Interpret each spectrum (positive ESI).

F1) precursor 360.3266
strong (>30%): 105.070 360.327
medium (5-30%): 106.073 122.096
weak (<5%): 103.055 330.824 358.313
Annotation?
[M+H]+ of C24H41NO; probably C16 0 N-Acyl 2-phenylethylamine, CCCCCCCCCCCCCCCC(=O)NCCc1ccccc1 or a near isomer. Class: Fatty Acyls. Eluted at 567 s.
Structure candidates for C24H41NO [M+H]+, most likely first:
0.79 C16 0 N-Acyl 2-phenylethylamine, CCCCCCCCCCCCCCCC(=O)NCCc1ccccc1
0.21 other
Annotated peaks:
360.327 = C24H42NO+ (precursor)
122.096 = C8H12N+
105.070 = C8H9+
103.055 = C8H7+

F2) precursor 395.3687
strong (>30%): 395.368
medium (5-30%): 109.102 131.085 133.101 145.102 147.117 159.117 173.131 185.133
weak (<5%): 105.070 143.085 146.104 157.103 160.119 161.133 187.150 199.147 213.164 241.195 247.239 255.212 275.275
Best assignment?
Best ion formula, uncertain: C29H47+. Class: Steroids and steroid derivatives. Eluted at 600 s.
Structure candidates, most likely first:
0.19 Ikshusterol, CCC(CCC(C)C1CCC2C3C(O)C=C4CC(O)CCC4(C)C3CCC12C)C(C)C as [M+H-2H2O]+
0.04 Stigmast-4-ene-3,6-diol, CCC(CCC(C)C1CCC2C3CC(O)C4=CC(O)CCC4(C)C3CCC12C)C(C)C as [M+H-2H2O]+
0.04 CCC(CCC(C)C1CCC2C3C=CC4=CC=CCC4(C)C3CCC12C)C(C)C as [M+H]+
0.73 other
Annotated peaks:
395.368 = C29H47+ (precursor)
275.275 = C20H35+
255.212 = C19H27+
241.195 = C18H25+
213.164 = C16H21+
199.147 = C15H19+
185.133 = C14H17+
161.133 = C12H17+
159.117 = C12H15+
147.117 = C11H15+
145.102 = C11H13+
143.085 = C11H11+
133.101 = C10H13+
131.085 = C10H11+
109.102 = C8H13+
105.070 = C8H9+

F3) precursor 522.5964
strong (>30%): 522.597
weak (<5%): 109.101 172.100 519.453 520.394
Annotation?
The ion is C36H76N+. This scan alone may not settle the call. Eluted at 616 s.

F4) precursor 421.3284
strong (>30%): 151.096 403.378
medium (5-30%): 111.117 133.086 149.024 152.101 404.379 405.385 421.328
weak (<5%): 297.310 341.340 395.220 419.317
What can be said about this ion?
Best ion formula, uncertain: C24H46NaO4+. This scan alone may not settle the call. Much of the strong signal is not assigned to this ion. Eluted at 620 s.

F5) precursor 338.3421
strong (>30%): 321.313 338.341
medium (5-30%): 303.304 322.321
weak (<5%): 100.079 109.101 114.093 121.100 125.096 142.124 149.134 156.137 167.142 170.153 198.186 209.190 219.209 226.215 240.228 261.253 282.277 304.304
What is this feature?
A weak lead: FA 22:1 amide, C22H43NO, [M+H]+. Eluted at 629 s.
Annotated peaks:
338.341 = C22H44NO+ (precursor)
321.313 = C22H41O+ (loss of NH3)
303.304 = C22H39+ (loss of H2O + NH3)
209.190 = C14H25O+
198.186 = C12H24NO+
170.153 = C10H20NO+
156.137 = C9H18NO+
125.096 = C8H13O+
121.100 = C9H13+
109.101 = C8H13+

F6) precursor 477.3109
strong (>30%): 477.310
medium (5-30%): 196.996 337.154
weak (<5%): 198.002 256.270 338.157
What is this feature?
Likely formula C26H47O4P ([M+Na]+, ion C26H47NaO4P+). This scan alone may not settle the call. Eluted at 632 s.
Structure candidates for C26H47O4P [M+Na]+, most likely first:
0.37 bis(8-methylnonyl) phenyl phosphate, CC(C)CCCCCCCOP(=O)(OCCCCCCCC(C)C)Oc1ccccc1
0.19 didecyl phenyl phosphate, CCCCCCCCCCOP(=O)(OCCCCCCCCCC)Oc1ccccc1
0.05 (4-hydroxyphenyl) bis(8-methylnonyl) phosphite, CC(C)CCCCCCCOP(OCCCCCCCC(C)C)Oc1ccc(O)cc1
0.39 other
Annotated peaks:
477.310 = C26H47NaO4P+ (precursor)
337.154 = C16H27NaO4P+
196.996 = C6H7NaO4P+

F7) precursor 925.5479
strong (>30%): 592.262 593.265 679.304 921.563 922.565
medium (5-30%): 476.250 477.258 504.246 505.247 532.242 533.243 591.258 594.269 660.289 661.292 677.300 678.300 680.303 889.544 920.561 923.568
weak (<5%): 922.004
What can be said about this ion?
Best ion formula, uncertain: C55H74N4NaO7+. This ion alone may not settle the call. Much of the strong signal is not assigned to this ion. Eluted at 638 s.

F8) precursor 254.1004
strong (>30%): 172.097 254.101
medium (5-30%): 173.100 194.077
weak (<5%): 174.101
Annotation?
Likely formula C10H17NO5 ([M+Na]+, ion C10H17NNaO5+). Class: Carboxylic acids and derivatives. This scan alone may not settle the call. Eluted at 643 s.
Structure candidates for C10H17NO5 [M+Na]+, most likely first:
0.28 2-[acetyl(2-acetyloxyethyl)amino]ethyl acetate, CC(=O)OCCN(CCOC(C)=O)C(C)=O
0.05 CC(=O)OC1CN2CCC(O)C2C(O)C1O
0.04 (2-acetamido-3-acetyloxy-2-methylpropyl) acetate, CC(=O)NC(C)(COC(C)=O)COC(C)=O
0.03 CC(=O)OC1CCN2CC(O)C(O)C(O)C12
0.60 other
Annotated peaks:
254.101 = C10H17NNaO5+ (precursor)
172.097 = C8H14NO3+ (loss of C2H3NaO2)

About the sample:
Organism: Cyanobacteria
Instrument: maXis
Data set: Cyanobacteria Plate 32 33 34
Accession: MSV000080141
